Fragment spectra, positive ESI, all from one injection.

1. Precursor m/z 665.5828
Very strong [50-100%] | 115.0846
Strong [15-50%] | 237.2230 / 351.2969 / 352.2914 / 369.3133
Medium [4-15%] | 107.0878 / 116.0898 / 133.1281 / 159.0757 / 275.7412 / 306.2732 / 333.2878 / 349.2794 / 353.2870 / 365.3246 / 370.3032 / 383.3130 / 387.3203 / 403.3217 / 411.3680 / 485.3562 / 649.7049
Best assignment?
Best ion formula, uncertain: C40H77N2O5+. Retention 10.4 min.

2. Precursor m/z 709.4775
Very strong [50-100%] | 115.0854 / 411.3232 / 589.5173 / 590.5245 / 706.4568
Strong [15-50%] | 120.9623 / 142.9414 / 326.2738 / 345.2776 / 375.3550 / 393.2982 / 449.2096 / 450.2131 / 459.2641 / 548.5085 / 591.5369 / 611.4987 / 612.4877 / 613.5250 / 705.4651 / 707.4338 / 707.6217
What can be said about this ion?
Best ion formula, uncertain: C38H71NaO8P+. Retention 10.0 min.

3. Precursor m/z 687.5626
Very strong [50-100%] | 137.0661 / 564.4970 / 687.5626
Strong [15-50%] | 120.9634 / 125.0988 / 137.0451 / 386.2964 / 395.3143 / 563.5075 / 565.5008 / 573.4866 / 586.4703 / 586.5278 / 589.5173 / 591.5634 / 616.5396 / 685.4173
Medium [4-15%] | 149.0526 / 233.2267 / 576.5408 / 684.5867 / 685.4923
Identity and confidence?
Best ion formula, uncertain: C40H76N2NaO5+. This ion alone may not settle the call. Retention 10.5 min.

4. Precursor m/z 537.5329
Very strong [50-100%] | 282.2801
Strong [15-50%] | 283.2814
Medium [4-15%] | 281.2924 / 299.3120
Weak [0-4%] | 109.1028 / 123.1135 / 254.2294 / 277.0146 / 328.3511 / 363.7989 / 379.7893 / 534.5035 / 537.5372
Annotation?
[M+H]+ of C34H68N2O2; probably N-[2-(hexadecanoylamino)ethyl]hexadecanamide, CCCCCCCCCCCCCCCC(=O)NCCNC(=O)CCCCCCCCCCCCCCC or a near isomer. Estimated probability 0.72. Retention 10.4 min.
Possible structures for C34H68N2O2 [M+H]+ (probability): N-[2-(hexadecanoylamino)ethyl]hexadecanamide, CCCCCCCCCCCCCCCC(=O)NCCNC(=O)CCCCCCCCCCCCCCC: 72%; something else: 28%
Assigned peaks: m/z 537.5372 C34H69N2O2+ precursor; m/z 282.2801 C18H36NO+

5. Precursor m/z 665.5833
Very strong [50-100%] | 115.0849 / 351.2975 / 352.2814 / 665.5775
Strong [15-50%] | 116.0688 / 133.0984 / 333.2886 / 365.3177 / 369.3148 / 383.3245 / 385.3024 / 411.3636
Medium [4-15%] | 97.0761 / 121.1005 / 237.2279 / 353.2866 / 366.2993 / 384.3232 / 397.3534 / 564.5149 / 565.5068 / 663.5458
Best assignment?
Ion C40H77N2O5+, likely [M+H]+ of C40H76N2O5; structure open. Likely class: Carboxylic acids and derivatives. Estimated probability 0.74. Retention 10.5 min.
Possible structures for C40H76N2O5 [M+H]+ (probability): CCCCCCCCCC=CCCCCCCCC(=O)OC(CCCCCCCC)CCCCCCC(=O)NC(CCCN)C(=O)O: 29%; CCCCCCCCC=CCCCCCCCC(=O)OC(CCCCCCCC)CCCCCCCC(=O)NC(CCCN)C(=O)O: 7%; CCCCCCC=CCCCCCCCC(=O)OC(CCCCCCCCCC)CCCCCCCC(=O)NC(CCCN)C(=O)O: 5%; CCCCCCCCCCCCCC(CC(=O)NC(CCCN)C(=O)O)OC(=O)CCCCCCCCCC1CC1CCCCCC: 5%; CCCCCCCCC=CCCCC(CCCCCCCC(=O)NC(CCCN)C(=O)O)OC(=O)CCCCCCCCCCCC: 4%; something else: 50%
Assigned peaks: m/z 665.5775 C40H77N2O5+ precursor; m/z 565.5068 C38H65N2O+; m/z 564.5149 C39H66NO+; m/z 383.3245 C22H43N2O3+; m/z 366.2993 C22H40NO3+; m/z 352.2814 C21H38NO3+; m/z 351.2975 C21H39N2O2+; m/z 333.2886 C21H37N2O+; m/z 133.0984 C5H13N2O2+; m/z 121.1005 C9H13+; m/z 97.0761 C5H9N2+

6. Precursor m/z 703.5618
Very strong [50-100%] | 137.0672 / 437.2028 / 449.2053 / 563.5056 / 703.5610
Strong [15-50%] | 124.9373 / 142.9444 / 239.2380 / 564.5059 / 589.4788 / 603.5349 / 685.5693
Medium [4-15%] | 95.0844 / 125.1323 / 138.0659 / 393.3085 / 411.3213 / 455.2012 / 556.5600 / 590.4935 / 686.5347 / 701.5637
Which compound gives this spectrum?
Mass differences fit NH3 to 686.5347. By mass alone: 125.1323 C9H17+. Retention 10.2 min.

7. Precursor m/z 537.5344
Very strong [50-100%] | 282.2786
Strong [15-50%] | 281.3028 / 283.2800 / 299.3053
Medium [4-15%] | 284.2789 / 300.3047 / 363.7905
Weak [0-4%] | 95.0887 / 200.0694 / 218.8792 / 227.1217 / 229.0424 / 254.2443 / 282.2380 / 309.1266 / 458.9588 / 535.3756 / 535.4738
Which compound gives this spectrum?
Tentatively N-[2-(hexadecanoylamino)ethyl]hexadecanamide, CCCCCCCCCCCCCCCC(=O)NCCNC(=O)CCCCCCCCCCCCCCC or a related isomer (C34H68N2O2, [M+H]+). This scan alone may not settle the call. Estimated probability 0.59. Retention 10.5 min.
Possible structures for C34H68N2O2 [M+H]+ (probability): N-[2-(hexadecanoylamino)ethyl]hexadecanamide, CCCCCCCCCCCCCCCC(=O)NCCNC(=O)CCCCCCCCCCCCCCC: 59%; something else: 41%
Assigned peaks: m/z 299.3053 C18H39N2O+; m/z 282.2786 C18H36NO+

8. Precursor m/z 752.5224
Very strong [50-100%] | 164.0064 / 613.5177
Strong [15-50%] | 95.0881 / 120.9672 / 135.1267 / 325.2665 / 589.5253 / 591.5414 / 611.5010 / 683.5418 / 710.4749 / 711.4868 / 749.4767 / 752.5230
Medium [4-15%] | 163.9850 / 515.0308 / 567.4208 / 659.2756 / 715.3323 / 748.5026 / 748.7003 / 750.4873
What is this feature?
Mass differences fit C3H6 to 710.4749, C2H8NO4P to 611.5010. Retention 10.2 min.

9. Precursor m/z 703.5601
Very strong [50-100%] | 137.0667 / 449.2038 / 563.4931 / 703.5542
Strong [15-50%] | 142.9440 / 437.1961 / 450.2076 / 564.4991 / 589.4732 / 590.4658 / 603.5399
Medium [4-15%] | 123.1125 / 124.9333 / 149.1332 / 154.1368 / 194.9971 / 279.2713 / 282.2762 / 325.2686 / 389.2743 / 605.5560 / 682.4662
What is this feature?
By mass alone: 149.1332 C11H17+. Retention 10.1 min.

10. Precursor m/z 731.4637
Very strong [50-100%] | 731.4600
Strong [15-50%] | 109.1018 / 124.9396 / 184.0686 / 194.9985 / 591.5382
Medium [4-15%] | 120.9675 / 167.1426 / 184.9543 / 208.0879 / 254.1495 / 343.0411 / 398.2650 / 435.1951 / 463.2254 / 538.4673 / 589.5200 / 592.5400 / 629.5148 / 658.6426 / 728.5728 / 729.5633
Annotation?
By mass alone: 109.1018 C8H13+. Retention 10.5 min.

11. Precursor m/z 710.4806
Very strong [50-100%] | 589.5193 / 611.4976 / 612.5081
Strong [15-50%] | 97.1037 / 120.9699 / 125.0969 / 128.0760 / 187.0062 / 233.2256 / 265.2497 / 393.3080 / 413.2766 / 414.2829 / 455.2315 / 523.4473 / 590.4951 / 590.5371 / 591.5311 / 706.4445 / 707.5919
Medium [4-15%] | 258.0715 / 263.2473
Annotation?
Mass differences fit H3PO4 to 612.5081. By mass alone: 125.0969 C8H13O+. Retention 10.2 min.

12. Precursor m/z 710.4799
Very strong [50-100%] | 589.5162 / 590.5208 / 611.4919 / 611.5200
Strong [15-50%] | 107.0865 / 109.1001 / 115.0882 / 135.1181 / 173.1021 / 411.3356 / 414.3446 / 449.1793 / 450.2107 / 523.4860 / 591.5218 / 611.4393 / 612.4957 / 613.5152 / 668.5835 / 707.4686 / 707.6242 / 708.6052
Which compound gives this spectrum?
By mass alone: 173.1021 C6H13N4O2+, 107.0865 C8H11+. Retention 10.3 min.

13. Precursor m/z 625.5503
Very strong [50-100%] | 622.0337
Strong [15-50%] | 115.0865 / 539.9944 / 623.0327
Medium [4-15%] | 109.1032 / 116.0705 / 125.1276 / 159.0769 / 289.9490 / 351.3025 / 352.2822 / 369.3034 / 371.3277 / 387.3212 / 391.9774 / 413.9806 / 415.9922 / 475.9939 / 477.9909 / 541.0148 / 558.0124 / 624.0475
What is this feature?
Best ion formula, uncertain: C37H73N2O5+. Much of the strong signal is not assigned to this ion. Retention 10.4 min.

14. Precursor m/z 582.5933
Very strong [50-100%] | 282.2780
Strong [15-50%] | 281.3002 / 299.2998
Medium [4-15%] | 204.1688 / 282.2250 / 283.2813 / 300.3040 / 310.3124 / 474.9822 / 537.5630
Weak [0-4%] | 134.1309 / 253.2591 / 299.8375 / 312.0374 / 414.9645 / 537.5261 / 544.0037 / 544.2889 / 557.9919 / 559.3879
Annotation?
Tentatively N-[2-(hexadecanoylamino)ethyl]octadecanamide, CCCCCCCCCCCCCCCCCC(=O)NCCNC(=O)CCCCCCCCCCCCCCC or a related isomer (C36H72N2O2, [M+NH4]+). Estimated probability 0.68. Retention 10.5 min.
Possible structures for C36H72N2O2 [M+NH4]+ (probability): N-[2-(hexadecanoylamino)ethyl]octadecanamide, CCCCCCCCCCCCCCCCCC(=O)NCCNC(=O)CCCCCCCCCCCCCCC: 68%; something else: 32%
Assigned peaks: m/z 310.3124 C20H40NO+; m/z 282.2780 C18H36NO+; m/z 204.1688 C9H22N3O2+

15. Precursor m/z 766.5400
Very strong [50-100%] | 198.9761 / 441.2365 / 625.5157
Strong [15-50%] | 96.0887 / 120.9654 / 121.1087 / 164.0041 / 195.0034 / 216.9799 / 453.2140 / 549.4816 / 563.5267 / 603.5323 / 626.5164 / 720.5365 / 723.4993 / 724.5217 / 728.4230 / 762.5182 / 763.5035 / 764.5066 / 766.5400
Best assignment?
Best ion formula, uncertain: C43H77NO8P+. Retention 10.1 min.

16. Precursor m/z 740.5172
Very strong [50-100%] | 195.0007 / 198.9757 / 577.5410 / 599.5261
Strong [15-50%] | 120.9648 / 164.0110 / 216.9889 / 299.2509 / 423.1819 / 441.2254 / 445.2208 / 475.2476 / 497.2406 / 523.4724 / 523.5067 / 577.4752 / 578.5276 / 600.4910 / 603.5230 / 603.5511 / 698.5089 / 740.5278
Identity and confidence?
Best ion formula, uncertain: C41H75NO8P+. This scan alone may not settle the call. Estimated probability 0.78. Retention 10.1 min.
Assigned peaks: m/z 740.5278 C41H75NO8P+ precursor; m/z 698.5089 C39H73NO7P+ (C2H2O lost); m/z 577.4752 C36H66O3P+; m/z 523.5067 C34H67O3+; m/z 523.4724 C33H63O4+; m/z 475.2476 C23H40O8P+; m/z 216.9889 C7H6O6P+; m/z 164.0110 C4H7NO4P+

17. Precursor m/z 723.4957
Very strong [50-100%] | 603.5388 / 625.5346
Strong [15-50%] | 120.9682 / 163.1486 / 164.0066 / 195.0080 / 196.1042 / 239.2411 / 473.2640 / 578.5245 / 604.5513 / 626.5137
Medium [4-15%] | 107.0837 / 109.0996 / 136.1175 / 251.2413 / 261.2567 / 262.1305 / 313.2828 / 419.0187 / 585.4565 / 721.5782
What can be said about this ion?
Best ion formula, uncertain: C41H72O8P+. This ion alone may not settle the call. Retention 10.2 min.

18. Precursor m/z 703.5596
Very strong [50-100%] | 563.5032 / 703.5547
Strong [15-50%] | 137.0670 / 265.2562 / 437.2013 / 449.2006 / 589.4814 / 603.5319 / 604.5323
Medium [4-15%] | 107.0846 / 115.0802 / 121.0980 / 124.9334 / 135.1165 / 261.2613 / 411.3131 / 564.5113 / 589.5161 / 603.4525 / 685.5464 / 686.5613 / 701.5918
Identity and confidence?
Tentative formulas, best first: C42H75N2O6+ 0.12. Mass differences fit H2O to 685.5464. By mass alone: 135.1165 C10H15+. Retention 10.1 min.

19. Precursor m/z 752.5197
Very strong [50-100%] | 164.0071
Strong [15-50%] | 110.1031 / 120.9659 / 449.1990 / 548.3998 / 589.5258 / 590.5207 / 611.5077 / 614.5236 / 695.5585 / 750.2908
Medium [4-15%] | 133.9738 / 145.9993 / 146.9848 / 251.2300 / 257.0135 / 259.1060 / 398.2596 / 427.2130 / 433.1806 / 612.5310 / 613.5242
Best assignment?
Best ion formula, uncertain: C40H76NNaO8P+. Retention 10.5 min.

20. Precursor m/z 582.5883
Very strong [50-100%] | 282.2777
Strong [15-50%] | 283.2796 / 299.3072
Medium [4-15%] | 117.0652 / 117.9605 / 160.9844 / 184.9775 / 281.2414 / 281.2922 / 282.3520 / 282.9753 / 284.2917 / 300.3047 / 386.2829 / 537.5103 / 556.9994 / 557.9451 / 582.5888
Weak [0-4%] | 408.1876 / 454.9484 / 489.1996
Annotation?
Tentatively N-[2-(hexadecanoylamino)ethyl]octadecanamide, CCCCCCCCCCCCCCCCCC(=O)NCCNC(=O)CCCCCCCCCCCCCCC or a related isomer (C36H72N2O2, [M+NH4]+). This scan alone may not settle the call. Estimated probability 0.67. Retention 10.5 min.
Possible structures for C36H72N2O2 [M+NH4]+ (probability): N-[2-(hexadecanoylamino)ethyl]octadecanamide, CCCCCCCCCCCCCCCCCC(=O)NCCNC(=O)CCCCCCCCCCCCCCC: 67%; something else: 33%
Assigned peaks: m/z 582.5888 C36H76N3O2+ precursor; m/z 299.3072 C18H39N2O+; m/z 282.2777 C18H36NO+; m/z 117.0652 C4H9N2O2+

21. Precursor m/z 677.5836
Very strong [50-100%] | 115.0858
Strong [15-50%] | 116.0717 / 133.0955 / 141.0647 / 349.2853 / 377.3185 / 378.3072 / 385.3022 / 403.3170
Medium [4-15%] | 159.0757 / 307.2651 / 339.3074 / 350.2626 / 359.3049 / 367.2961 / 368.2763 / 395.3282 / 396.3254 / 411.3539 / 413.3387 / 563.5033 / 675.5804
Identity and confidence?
By mass alone: 116.0717 C5H10NO2+, 115.0858 C5H11N2O+. Retention 10.1 min.

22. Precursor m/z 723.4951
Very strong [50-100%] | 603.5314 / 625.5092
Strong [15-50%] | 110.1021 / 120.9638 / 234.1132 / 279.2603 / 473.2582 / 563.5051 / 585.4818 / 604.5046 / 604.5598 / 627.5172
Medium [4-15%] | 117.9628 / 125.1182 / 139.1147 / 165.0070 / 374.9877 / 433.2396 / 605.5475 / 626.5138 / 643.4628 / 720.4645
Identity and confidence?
Tentatively the lipid PA 36:2 (C39H73O8P, [M+Na]+). Retention 10.0 min.

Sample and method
Acquired on: maXis
Sample metadata: run type: blank; method: reverse phase C18, ESI positive, maXis Q-TOF
Dataset: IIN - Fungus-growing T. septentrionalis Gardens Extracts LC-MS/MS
Keywords: Trachymyrmex septentrionalis, Fungus-growing ants
MassIVE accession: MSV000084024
